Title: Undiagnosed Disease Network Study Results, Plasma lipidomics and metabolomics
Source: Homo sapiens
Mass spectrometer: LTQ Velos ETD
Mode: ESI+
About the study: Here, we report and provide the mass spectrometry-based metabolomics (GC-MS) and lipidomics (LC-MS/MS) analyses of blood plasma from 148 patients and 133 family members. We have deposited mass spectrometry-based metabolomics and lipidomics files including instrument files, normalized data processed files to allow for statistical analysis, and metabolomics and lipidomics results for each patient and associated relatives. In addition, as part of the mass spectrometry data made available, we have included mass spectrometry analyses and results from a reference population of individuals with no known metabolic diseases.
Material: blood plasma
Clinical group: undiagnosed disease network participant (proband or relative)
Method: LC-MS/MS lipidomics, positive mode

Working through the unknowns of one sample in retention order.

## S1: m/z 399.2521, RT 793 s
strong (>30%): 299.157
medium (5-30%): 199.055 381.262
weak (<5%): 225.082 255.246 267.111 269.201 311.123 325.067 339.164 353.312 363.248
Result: Ion formula C18H40O7P+; adduct and structure open. A better scan would help confirm this. Much of the strong signal is not assigned to this ion.

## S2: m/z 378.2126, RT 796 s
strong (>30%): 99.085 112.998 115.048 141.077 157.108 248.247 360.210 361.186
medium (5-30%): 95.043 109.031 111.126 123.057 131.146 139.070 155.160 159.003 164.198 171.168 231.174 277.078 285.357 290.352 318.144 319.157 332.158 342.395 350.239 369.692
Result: Tentative composition C17H32NO8+. A better scan would help confirm this.

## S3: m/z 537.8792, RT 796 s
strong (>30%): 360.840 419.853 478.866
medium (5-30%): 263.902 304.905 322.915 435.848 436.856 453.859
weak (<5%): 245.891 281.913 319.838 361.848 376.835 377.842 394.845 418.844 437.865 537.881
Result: Likely inorganic or metal-containing ion.

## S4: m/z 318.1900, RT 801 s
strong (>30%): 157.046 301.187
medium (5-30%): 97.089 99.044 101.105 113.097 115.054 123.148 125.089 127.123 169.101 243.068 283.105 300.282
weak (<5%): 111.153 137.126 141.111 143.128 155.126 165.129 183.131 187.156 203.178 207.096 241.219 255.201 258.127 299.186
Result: Ion formula C15H28NO6+; adduct and structure open. A better scan would help confirm this.
Fragment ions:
  169.101 C13H13+ loss of C2H15NO6
  115.054 C9H7+
  113.097 C7H13O+
  99.044 C5H7O2+

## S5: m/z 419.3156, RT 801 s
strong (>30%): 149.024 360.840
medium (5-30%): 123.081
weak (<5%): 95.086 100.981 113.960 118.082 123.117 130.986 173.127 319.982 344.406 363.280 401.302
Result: Likely formula C26H42O4 ([M+H]+, ion C26H43O4+).

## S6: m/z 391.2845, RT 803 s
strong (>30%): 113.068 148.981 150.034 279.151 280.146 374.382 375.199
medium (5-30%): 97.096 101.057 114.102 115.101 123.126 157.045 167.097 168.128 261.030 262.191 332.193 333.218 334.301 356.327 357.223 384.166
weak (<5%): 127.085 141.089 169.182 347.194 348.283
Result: Tentative composition C24H39O4+. A better scan would help confirm this. Much of the strong signal is not assigned to this ion.

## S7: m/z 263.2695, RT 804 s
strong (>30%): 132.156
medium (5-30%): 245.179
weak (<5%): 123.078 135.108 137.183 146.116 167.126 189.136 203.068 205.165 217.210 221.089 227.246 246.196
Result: Tentative composition C14H35N2O2+. A better scan would help confirm this. Much of the strong signal is not assigned to this ion.

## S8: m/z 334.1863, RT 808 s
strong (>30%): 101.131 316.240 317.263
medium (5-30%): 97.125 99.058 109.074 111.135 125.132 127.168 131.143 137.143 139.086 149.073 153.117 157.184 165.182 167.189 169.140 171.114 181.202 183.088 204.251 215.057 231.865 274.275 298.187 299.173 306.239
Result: Low-mass fragments fit 131.143 C8H19O+, 125.132 C9H17+. No confident formula. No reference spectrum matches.
